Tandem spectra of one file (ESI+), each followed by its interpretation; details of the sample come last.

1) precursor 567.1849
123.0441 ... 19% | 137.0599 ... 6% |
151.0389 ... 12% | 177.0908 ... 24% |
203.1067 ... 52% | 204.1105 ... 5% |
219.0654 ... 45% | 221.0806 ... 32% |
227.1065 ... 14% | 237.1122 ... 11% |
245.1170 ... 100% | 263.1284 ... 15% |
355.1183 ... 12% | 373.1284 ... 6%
Ranked ion formulas (unconfirmed): C30H31O11+ 0.22. RT = 10.1 min

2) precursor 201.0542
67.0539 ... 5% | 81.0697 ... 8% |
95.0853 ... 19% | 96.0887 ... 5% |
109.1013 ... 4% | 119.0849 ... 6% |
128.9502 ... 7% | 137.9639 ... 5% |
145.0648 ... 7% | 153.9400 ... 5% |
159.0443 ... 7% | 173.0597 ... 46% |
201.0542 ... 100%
Ion formula probably C12H9O3+. RT = 9.8 min

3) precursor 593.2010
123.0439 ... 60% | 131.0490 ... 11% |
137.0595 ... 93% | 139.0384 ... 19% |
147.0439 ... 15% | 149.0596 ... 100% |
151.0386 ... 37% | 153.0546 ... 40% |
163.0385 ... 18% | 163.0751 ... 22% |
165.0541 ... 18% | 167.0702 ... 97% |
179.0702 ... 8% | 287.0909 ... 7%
Ranked ion formulas (unconfirmed): C32H33O11+ 0.16. RT = 9.6 min

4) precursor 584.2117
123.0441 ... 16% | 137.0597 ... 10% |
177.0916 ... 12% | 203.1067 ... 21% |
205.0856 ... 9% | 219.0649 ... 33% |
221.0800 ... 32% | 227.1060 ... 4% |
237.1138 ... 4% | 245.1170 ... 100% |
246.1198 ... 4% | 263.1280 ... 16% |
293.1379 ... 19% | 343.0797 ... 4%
Ranked ion formulas (unconfirmed): C30H34NO11+ 0.28. RT = 10.1 min

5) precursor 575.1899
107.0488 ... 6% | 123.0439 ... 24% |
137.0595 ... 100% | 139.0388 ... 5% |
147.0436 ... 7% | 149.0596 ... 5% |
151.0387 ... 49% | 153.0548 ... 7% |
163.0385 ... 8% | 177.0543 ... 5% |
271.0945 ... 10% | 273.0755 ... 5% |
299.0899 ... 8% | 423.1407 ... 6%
Ion formula probably C30H32NaO10+. This ion alone may not settle the call. RT = 9.9 min.
Assigned peaks: 107.0488 C7H7O+; 123.0439 C7H7O2+; 137.0595 C8H9O2+; 139.0388 C7H7O3+; 147.0436 C9H7O2+; 149.0596 C9H9O2+; 151.0387 C8H7O3+; 153.0548 C8H9O3+; 163.0385 C9H7O3+; 177.0543 C10H9O3+

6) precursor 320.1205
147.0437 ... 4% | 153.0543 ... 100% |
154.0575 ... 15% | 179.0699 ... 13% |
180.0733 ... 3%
C17H19O6+; most likely C17H18O6 as [M+H]+. No structure assigned. The selected precursor is its M+1 isotope peak. RT = 9.7 min

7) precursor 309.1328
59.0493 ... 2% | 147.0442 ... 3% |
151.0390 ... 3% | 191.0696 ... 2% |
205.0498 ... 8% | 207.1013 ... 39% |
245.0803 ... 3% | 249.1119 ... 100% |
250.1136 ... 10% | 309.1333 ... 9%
Ion formula probably C16H21O6+. This ion alone may not settle the call. RT = 9.6 min.
Assigned peaks: 205.0498 C11H9O4+; 207.1013 C12H15O3+; 249.1119 C14H17O4+; 309.1333 C16H21O6+ precursor

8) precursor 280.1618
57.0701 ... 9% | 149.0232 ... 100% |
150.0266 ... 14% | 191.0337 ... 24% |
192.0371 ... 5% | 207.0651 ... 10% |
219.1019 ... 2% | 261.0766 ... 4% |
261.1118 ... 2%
C16H23O4+; most likely C16H22O4 as [M+H]+. No structure assigned. The selected precursor is its M+1 isotope peak. RT = 9.6 min

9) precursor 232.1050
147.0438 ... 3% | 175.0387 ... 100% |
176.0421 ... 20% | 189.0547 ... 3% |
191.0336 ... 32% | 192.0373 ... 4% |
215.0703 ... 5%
Ion formula probably C14H15O3+. The selected precursor is its M+1 isotope peak. RT = 9.6 min

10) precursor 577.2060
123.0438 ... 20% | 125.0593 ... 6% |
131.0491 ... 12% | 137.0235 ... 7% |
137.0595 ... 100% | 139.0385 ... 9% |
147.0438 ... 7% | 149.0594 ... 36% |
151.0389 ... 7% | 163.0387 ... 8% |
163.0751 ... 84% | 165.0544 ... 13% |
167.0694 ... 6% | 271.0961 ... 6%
Ion formula probably C32H33O10+. This ion alone may not settle the call. RT = 9.8 min.
Assigned peaks: 123.0438 C7H7O2+; 125.0593 C7H9O2+; 131.0491 C9H7O+; 137.0235 C7H5O3+; 137.0595 C8H9O2+; 139.0385 C7H7O3+; 147.0438 C9H7O2+; 149.0594 C9H9O2+; 151.0389 C8H7O3+; 163.0387 C9H7O3+; 163.0751 C10H11O2+; 165.0544 C9H9O3+; 167.0694 C9H11O3+; 271.0961 C16H15O4+

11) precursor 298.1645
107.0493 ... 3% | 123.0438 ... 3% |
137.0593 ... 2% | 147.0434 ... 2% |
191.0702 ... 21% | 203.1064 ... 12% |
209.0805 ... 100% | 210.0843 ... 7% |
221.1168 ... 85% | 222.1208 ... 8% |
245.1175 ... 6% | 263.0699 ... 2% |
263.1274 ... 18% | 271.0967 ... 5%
Ion formula probably C15H24NO5+. RT = 9.8 min.
Assigned peaks: 203.1064 C13H15O2+; 209.0805 C11H13O4+; 221.1168 C13H17O3+; 245.1175 C15H17O3+; 263.1274 C15H19O4+

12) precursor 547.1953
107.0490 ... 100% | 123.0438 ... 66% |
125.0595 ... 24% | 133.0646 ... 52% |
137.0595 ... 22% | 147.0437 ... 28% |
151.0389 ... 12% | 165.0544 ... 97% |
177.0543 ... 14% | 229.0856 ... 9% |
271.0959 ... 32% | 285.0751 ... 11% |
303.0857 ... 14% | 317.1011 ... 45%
Ranked ion formulas (unconfirmed): C31H31O9+ 0.13. RT = 9.8 min

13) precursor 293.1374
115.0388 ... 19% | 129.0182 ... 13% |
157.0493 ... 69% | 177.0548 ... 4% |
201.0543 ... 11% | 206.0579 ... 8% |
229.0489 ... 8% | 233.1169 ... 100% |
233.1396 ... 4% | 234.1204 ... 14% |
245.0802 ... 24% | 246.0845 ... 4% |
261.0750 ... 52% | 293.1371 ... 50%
Ion formula probably C16H21O5+. RT = 10.0 min.
Assigned peaks: 115.0388 C5H7O3+; 129.0182 C5H5O4+; 157.0493 C7H9O4+; 233.1169 C14H17O3+; 245.0802 C14H13O4+; 293.1371 C16H21O5+ precursor

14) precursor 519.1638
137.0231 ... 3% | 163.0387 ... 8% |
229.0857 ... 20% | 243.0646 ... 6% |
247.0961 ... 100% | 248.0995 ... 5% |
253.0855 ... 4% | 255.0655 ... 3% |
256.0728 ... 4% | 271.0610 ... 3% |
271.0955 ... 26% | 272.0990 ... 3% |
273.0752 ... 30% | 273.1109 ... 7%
C27H28NaO9+; most likely C27H28O9 as [M+Na]+. No structure assigned. This ion alone may not settle the call. RT = 9.7 min.
Assigned peaks: 163.0387 C9H7O3+; 229.0857 C14H13O3+

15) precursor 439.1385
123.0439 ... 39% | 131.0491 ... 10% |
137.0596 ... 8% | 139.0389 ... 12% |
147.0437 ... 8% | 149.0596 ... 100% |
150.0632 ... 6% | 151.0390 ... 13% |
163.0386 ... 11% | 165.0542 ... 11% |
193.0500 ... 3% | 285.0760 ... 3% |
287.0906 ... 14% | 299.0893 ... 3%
Ranked ion formulas (unconfirmed): C24H23O8+ 0.41. RT = 9.6 min

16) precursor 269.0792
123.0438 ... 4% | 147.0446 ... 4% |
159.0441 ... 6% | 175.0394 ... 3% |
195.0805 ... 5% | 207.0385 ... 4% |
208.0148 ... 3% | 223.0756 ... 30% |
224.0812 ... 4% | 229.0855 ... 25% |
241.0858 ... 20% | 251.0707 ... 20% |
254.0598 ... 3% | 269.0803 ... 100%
Ion formula probably C16H13O4+. RT = 9.9 min.
Assigned peaks: 123.0438 C7H7O2+; 147.0446 C9H7O2+; 159.0441 C10H7O2+; 175.0394 C10H7O3+; 195.0805 C14H11O+; 223.0756 C15H11O2+; 241.0858 C15H13O3+; 251.0707 C16H11O3+; 269.0803 C16H13O4+ precursor
Possible structures for C16H12O4 [M+H]+ (probability): 2-(8-methyl-9-oxoxanthen-4-yl)acetic acid, Cc1cccc2oc3c(CC(=O)O)cccc3c(=O)c12 9%; 2-(1-methyl-9-oxoxanthen-2-yl)acetic acid, Cc1c(CC(=O)O)ccc2oc3ccccc3c(=O)c12 4%; none of these 87%

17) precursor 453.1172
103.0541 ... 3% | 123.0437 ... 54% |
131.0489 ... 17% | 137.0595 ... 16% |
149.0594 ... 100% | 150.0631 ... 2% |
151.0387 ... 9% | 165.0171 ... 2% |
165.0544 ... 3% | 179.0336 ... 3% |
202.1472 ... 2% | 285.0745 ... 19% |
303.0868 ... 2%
Ranked ion formulas (unconfirmed): C19H21N2O11+ 0.11. RT = 9.9 min

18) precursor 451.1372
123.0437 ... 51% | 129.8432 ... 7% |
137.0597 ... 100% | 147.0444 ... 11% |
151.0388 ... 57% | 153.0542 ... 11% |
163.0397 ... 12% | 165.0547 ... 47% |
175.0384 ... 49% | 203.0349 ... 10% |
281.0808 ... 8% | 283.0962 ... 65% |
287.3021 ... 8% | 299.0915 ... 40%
Ranked ion formulas (unconfirmed): C25H23O8+ 0.17. RT = 9.8 min

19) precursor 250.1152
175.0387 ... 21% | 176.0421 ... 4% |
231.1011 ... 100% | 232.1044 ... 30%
Ion formula probably C14H17O4+. The selected precursor is its M+1 isotope peak. RT = 9.7 min

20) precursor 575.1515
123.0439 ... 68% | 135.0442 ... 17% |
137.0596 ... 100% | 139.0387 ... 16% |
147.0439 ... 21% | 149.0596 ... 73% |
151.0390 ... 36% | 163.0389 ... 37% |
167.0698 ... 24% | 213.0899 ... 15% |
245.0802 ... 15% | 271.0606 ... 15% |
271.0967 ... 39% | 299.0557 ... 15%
Ion formula probably C31H27O11+. This ion alone may not settle the call. RT = 9.7 min.
Assigned peaks: 123.0439 C7H7O2+; 135.0442 C8H7O2+; 137.0596 C8H9O2+; 139.0387 C7H7O3+; 147.0439 C9H7O2+; 149.0596 C9H9O2+; 151.0390 C8H7O3+; 163.0389 C9H7O3+; 167.0698 C9H11O3+; 213.0899 C14H13O2+; 245.0802 C14H13O4+; 271.0606 C15H11O5+; 271.0967 C16H15O4+; 299.0557 C16H11O6+

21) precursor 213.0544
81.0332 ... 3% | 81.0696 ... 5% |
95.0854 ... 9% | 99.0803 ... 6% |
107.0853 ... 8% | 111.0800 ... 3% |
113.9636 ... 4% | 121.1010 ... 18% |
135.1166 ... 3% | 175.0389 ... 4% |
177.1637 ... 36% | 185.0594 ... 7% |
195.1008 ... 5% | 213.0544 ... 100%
Ion formula probably C13H9O3+. A better scan would help confirm this. RT = 9.7 min

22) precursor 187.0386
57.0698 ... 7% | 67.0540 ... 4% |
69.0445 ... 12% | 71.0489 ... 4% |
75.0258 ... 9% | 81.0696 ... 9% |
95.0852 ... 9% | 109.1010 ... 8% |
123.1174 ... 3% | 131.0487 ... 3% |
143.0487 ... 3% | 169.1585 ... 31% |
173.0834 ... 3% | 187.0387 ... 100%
Composition C11H7O3+; not identified further. A better scan would help confirm this. RT = 9.9 min

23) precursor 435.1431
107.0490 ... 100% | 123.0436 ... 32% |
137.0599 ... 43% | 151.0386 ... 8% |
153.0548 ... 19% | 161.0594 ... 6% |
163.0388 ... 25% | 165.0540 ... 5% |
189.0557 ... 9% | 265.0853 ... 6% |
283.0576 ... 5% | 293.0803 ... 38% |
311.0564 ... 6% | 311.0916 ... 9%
Ion formula probably C25H23O7+. RT = 9.8 min.
Assigned peaks: 107.0490 C7H7O+; 123.0436 C7H7O2+; 137.0599 C8H9O2+; 151.0386 C8H7O3+; 153.0548 C8H9O3+; 161.0594 C10H9O2+; 163.0388 C9H7O3+; 165.0540 C9H9O3+; 189.0557 C11H9O3+; 265.0853 C17H13O3+; 283.0576 C16H11O5+; 293.0803 C18H13O4+; 311.0564 C17H11O6+; 311.0916 C18H15O5+

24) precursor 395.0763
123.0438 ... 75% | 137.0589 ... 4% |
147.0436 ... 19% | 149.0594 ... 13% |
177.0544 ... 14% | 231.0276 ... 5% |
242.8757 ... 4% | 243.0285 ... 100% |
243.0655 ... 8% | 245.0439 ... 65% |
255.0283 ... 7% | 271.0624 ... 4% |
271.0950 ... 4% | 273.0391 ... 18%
C21H15O8+; most likely C21H14O8 as [M+H]+. No structure assigned. RT = 9.7 min.
Assigned peaks: 123.0438 C7H7O2+; 147.0436 C9H7O2+; 149.0594 C9H9O2+; 177.0544 C10H9O3+; 231.0276 C12H7O5+; 243.0285 C13H7O5+; 243.0655 C14H11O4+; 245.0439 C13H9O5+; 273.0391 C14H9O6+
Possible structures for C21H14O8 [M+H]+ (probability): O=C1c2c(O)cc3oc4cc(O)c(O)cc4c3c2OC1Cc1ccc(O)c(O)c1 6%; O=C1c2c(cc3oc4cc(O)c(O)cc4c3c2O)OC1Cc1ccc(O)c(O)c1 4%; none of these 90%

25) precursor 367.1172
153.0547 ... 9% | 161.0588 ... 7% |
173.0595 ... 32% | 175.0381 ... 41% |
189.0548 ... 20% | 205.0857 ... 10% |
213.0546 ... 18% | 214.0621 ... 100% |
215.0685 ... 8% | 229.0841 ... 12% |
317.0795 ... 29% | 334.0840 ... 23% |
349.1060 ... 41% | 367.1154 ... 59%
Ion formula probably C21H19O6+. RT = 10.0 min.
Assigned peaks: 153.0547 C8H9O3+; 161.0588 C10H9O2+; 173.0595 C11H9O2+; 175.0381 C10H7O3+; 189.0548 C11H9O3+; 205.0857 C12H13O3+; 213.0546 C13H9O3+; 215.0685 C13H11O3+; 229.0841 C14H13O3+; 317.0795 C20H13O4+; 349.1060 C21H17O5+; 367.1154 C21H19O6+ precursor
Possible structures for C21H18O6 [M+H]+ (probability): CC1(C)Oc2cc3oc(=O)ccc3cc2CC1OC(=O)C=Cc1ccoc1 14%; none of these 86%

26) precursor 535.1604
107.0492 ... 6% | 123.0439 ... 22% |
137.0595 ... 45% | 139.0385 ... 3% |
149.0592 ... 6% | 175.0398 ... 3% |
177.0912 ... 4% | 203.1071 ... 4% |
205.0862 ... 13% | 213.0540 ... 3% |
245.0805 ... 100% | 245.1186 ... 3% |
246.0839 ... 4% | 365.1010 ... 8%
Ranked ion formulas (unconfirmed): C29H27O10+ 0.20. RT = 9.8 min

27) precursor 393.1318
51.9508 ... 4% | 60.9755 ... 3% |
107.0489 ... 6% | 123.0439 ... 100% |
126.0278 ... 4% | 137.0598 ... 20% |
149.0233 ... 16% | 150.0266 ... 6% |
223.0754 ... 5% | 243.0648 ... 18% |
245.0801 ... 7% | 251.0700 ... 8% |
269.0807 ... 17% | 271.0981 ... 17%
Ranked ion formulas (unconfirmed): C15H25N2O8S+ 0.18. RT = 10.1 min

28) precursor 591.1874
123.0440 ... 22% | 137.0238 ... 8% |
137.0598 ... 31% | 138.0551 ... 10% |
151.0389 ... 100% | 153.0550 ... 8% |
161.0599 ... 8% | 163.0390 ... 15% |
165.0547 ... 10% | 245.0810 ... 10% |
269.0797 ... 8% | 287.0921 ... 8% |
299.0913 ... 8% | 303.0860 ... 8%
Ranked ion formulas (unconfirmed): C32H31O11+ 0.15. RT = 9.7 min

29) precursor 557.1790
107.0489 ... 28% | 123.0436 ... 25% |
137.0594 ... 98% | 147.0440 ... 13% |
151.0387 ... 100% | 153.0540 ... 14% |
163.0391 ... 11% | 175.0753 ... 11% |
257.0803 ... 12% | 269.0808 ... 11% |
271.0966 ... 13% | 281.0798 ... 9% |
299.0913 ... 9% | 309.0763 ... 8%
Ranked ion formulas (unconfirmed): C32H29O9+ 0.17. RT = 10.0 min

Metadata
The study covers: Bacteria, Fungi
Acquired on: Q Exactive Plus
Study design: Thirty wood species were naturally inoculated, wetted and held at high humidity to study how wood extractive chemistry relates to microbial growth. Wood shavings and surface swab extracts were profiled by reverse phase LC-MS/MS.
Material: wood shavings extract
Method: reverse phase LC-MS/MS, Q Exactive Plus
Extract: 50% methanol soak
Dataset: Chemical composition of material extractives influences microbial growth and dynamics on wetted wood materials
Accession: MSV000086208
